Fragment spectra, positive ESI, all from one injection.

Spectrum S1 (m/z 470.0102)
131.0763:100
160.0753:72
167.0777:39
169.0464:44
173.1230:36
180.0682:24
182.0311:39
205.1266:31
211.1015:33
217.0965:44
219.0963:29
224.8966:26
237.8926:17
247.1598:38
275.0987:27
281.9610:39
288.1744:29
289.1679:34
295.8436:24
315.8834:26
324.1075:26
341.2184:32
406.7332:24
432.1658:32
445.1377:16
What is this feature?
Ranked ion formulas (unconfirmed): C16H22BrKN3O4S+ 0.33. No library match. RT = 235 s

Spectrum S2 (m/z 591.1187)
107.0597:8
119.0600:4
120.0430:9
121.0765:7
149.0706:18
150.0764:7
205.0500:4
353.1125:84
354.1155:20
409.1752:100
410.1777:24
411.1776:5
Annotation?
No confident formula. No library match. RT = 238 s

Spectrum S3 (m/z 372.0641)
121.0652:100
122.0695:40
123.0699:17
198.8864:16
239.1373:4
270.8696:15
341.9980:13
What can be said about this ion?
Ranked ion formulas (unconfirmed): C17H14N3O5S+ 0.14. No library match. RT = 256 s

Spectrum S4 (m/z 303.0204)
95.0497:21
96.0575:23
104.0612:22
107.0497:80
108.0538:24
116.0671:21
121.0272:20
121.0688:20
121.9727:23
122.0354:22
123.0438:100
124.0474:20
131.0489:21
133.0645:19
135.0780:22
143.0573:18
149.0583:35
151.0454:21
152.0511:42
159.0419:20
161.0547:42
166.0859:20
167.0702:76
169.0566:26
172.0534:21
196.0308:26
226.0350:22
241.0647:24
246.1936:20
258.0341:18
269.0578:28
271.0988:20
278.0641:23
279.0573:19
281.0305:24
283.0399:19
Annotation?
Ranked ion formulas (unconfirmed): C9H11N4O4S2+ 0.25. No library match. RT = 274 s

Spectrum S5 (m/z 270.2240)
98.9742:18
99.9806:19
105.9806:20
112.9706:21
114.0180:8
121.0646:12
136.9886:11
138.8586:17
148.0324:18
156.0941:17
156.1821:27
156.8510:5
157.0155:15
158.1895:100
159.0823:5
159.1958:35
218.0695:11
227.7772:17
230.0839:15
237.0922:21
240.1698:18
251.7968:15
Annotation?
Fragments with one fitting formula: 158.1895 C10H24N+. No confident formula. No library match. RT = 323 s

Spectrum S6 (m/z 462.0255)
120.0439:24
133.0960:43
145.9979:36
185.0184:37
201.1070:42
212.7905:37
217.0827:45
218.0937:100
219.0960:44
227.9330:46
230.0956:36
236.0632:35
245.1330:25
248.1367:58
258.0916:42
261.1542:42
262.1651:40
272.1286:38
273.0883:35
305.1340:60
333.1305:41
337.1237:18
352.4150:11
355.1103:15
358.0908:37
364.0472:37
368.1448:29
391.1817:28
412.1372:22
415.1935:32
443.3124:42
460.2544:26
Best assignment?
Losses from the precursor: H3PO4 to 364.0472. Fragments with one fitting formula: 133.0960 C5H13N2O2+. No confident formula. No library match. RT = 336 s

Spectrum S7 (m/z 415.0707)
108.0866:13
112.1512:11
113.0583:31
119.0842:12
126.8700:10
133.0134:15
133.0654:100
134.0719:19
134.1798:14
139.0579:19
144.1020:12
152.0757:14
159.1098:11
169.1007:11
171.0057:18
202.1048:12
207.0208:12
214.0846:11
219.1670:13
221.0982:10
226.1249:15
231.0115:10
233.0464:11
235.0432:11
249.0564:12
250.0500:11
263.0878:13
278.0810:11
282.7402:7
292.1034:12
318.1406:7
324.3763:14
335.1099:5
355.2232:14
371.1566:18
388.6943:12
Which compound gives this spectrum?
Ion formula probably C23H21Cl2OS+. A better scan would help confirm this. Much of the strong signal is not assigned to this ion. RT = 338 s

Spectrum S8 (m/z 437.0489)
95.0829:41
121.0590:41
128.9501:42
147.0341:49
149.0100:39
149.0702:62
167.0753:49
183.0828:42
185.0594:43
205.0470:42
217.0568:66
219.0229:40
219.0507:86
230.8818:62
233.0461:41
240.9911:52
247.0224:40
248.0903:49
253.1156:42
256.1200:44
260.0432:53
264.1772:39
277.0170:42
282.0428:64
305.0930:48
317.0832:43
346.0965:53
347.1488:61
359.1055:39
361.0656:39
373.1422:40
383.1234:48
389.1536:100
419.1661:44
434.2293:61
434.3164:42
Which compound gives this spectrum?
Ion formula probably C23H20Cl2NaOS+. This ion alone may not settle the call. Much of the strong signal is not assigned to this ion. RT = 342 s

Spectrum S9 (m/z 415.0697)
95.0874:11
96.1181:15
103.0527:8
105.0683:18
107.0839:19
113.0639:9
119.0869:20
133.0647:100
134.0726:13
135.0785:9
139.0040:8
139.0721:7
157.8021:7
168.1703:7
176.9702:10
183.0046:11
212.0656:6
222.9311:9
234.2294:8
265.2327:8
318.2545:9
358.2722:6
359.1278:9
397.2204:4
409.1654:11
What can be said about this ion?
Tentatively Cc1ccc(C(=O)CC(Sc2ccc(Cl)cc2)c2ccc(Cl)cc2)cc1C (C23H20Cl2OS, [M+H]+). A better scan would help confirm this. RT = 345 s.
Candidates for C23H20Cl2OS [M+H]+, with the chance of each: Cc1ccc(C(=O)CC(Sc2ccc(Cl)cc2)c2ccc(Cl)cc2)cc1C (50%); none of these (50%)
Peaks: 95.0874 = C7H11+; 103.0527 = C8H7+; 105.0683 = C8H9+; 119.0869 = C9H11+; 133.0647 = C9H9O+; 183.0046 = C9H8ClS+

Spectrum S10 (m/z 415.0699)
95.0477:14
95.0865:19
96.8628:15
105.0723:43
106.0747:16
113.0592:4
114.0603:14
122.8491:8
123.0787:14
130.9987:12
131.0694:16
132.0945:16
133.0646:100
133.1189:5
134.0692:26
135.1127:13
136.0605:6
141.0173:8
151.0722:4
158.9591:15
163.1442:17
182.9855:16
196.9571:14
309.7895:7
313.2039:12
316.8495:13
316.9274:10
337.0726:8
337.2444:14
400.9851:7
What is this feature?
Ion formula probably C23H21Cl2OS+. A better scan would help confirm this. Much of the strong signal is not assigned to this ion. RT = 346 s

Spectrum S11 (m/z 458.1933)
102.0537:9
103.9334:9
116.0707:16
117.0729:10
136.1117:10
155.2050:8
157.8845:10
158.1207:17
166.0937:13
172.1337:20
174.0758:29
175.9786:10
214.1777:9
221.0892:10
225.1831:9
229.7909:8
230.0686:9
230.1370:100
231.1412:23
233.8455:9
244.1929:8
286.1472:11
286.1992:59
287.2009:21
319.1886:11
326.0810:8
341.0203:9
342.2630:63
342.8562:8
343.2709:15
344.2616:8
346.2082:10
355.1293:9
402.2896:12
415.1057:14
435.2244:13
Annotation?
Fragments with one fitting formula: 116.0707 C5H10NO2+, 102.0537 C4H8NO2+. No confident formula. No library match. RT = 352 s

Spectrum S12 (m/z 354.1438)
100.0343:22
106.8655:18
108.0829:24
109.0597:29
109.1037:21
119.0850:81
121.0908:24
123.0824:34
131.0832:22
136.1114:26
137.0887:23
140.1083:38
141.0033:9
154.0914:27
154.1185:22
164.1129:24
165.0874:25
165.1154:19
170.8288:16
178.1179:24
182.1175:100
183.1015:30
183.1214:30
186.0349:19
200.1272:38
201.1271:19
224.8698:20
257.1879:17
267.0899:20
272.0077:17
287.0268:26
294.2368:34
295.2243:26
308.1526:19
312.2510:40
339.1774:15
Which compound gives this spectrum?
Fragments with one fitting formula: 123.0824 C8H11O+, 108.0829 C7H10N+. No confident formula. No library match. RT = 360 s

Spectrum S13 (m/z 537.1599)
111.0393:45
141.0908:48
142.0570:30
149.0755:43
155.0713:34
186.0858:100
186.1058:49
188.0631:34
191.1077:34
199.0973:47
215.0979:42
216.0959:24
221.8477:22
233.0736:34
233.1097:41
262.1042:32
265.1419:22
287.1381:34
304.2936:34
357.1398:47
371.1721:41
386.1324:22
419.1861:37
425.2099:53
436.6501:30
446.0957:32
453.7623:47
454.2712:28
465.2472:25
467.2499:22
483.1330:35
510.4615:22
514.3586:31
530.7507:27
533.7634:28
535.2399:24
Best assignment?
Losses from the precursor: 3 H2O to 483.1330, C3H9NO2 to 446.0957. No confident formula. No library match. RT = 360 s

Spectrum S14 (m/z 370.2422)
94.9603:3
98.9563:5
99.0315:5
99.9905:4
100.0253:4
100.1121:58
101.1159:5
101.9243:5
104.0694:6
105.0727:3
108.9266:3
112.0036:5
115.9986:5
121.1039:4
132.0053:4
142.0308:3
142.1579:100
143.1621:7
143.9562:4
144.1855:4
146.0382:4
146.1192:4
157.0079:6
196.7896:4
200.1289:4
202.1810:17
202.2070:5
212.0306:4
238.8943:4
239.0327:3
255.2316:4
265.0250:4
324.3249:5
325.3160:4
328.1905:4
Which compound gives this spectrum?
Fragments with one fitting formula: 142.1579 C9H20N+, 112.0036 C4H2NO3+, 104.0694 C4H10NO2+, 100.1121 C6H14N+. Ranked ion formulas (unconfirmed): C16H36NO8+ 0.39. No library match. RT = 367 s

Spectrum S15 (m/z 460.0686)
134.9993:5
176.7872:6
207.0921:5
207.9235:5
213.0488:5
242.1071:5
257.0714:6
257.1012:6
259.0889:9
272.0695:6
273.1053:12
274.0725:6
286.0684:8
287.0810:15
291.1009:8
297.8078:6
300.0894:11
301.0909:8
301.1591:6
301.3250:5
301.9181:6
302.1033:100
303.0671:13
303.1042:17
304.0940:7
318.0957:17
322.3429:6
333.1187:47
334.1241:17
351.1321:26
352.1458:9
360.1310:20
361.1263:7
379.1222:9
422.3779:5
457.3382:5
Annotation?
Ranked ion formulas (unconfirmed): C16H23NNaO9S2+ 0.13. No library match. RT = 371 s

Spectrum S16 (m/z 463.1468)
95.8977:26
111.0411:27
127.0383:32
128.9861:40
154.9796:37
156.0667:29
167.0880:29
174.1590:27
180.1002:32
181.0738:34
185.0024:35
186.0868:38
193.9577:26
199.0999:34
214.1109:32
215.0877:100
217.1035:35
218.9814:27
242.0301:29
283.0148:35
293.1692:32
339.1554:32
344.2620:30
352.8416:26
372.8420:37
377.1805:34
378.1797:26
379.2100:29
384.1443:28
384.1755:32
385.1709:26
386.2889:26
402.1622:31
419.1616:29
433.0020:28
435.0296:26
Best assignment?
Losses from the precursor: CO2 to 419.1616. Fragments with one fitting formula: 174.1590 C8H20N3O+. No confident formula. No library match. RT = 381 s

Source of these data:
Acquired on: maXis
Preparation in this study: Compounds diluted from 10 mM DMSO stock to 10 µM in methanol; Kinetex C18 column, 7 min water-acetonitrile gradient with 0.1% formic acid; maXis qTOF, positive ESI, data-dependent MS/MS.
Material: natural product library compound MLS001158244
Method: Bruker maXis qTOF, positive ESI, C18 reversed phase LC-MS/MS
Run type: standard
Data set: NIH Natural Products Library
